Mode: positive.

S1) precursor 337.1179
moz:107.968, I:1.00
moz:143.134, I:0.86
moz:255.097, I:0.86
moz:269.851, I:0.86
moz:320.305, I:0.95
Best ion formula, uncertain: C16H23ClNaO4+. Another ion of the same compound would help confirm this. Retention time: 9.8 min.

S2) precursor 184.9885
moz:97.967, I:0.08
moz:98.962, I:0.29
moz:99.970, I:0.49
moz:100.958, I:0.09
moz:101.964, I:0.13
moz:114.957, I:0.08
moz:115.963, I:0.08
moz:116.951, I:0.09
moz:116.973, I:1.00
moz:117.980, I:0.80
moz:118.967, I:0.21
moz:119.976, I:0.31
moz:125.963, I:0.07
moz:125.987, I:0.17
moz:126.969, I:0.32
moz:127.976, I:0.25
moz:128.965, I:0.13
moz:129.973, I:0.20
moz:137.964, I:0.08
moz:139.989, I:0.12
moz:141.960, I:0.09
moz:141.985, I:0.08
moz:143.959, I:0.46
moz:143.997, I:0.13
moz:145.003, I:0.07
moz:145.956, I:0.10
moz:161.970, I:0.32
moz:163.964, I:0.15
Reads as inorganic or metal-containing ion. A better scan would help confirm this. Confidence 0.71. Retention time: 9.9 min.

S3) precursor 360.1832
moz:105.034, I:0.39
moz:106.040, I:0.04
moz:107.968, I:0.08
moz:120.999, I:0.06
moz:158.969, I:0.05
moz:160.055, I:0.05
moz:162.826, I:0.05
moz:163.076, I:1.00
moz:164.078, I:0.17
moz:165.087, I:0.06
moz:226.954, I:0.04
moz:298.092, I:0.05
[M+NH4]+ of C20H22O5; probably Di(propylene glycol) dibenzoate, CC(COCC(C)OC(=O)c1ccccc1)OC(=O)c1ccccc1 or a near isomer. Confidence 0.81. Retention time: 9.8 min.
Peak assignments: m/z 105.034 C7H5O+; m/z 163.076 C10H11O2+
Ranked candidates for C20H22O5 [M+NH4]+: Di(propylene glycol) dibenzoate, CC(COCC(C)OC(=O)c1ccccc1)OC(=O)c1ccccc1 34%; 2-(2-benzoyloxypropoxy)propyl benzoate, CC(COC(=O)c1ccccc1)OCC(C)OC(=O)c1ccccc1 14%; 2-(1-benzoyloxypropan-2-yloxy)propyl benzoate, CC(COC(=O)c1ccccc1)OC(C)COC(=O)c1ccccc1 6%; 3-(3-benzoyloxypropoxy)propyl benzoate, O=C(OCCCOCCCOC(=O)c1ccccc1)c1ccccc1 4%; other 42%

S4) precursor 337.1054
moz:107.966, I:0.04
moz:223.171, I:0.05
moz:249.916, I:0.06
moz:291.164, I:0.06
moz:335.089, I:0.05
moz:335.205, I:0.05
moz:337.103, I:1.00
The ion is C18H18NaO5+. Another ion of the same compound would help confirm this. Retention time: 9.3 min.

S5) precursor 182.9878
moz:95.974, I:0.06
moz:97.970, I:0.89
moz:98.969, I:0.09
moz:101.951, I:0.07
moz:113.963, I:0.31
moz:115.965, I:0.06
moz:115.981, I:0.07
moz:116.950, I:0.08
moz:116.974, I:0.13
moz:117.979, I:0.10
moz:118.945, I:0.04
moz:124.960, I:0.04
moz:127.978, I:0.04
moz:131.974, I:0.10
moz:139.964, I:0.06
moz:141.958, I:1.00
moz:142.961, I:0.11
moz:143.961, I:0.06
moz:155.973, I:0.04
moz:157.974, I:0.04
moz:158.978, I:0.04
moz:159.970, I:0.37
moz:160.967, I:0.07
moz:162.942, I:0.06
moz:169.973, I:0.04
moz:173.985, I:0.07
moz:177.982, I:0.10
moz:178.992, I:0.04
Reads as inorganic or metal-containing ion. Confidence 0.80. Retention time: 10.0 min.

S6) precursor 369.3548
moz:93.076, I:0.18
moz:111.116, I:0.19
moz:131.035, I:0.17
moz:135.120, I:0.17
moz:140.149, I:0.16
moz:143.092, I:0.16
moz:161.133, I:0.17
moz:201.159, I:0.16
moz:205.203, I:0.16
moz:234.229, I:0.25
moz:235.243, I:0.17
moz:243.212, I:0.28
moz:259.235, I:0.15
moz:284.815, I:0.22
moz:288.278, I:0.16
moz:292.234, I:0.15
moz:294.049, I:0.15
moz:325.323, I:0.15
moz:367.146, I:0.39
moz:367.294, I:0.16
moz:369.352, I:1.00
Best ion formula, uncertain: C27H45+. A better scan would help confirm this. Retention time: 9.7 min.

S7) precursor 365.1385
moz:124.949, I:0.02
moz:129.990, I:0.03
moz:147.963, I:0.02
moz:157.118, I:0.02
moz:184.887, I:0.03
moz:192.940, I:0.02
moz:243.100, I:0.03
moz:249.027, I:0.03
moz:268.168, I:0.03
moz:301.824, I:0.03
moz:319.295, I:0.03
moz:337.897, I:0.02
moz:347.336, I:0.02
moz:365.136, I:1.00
Best ion formula, uncertain: C20H22NaO5+. A better scan would help confirm this. Retention time: 9.3 min.

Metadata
Source: Homo sapiens
MS platform: maXis
Preparation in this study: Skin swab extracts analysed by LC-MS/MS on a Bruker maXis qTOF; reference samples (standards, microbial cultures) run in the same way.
Material: skin swab
Title: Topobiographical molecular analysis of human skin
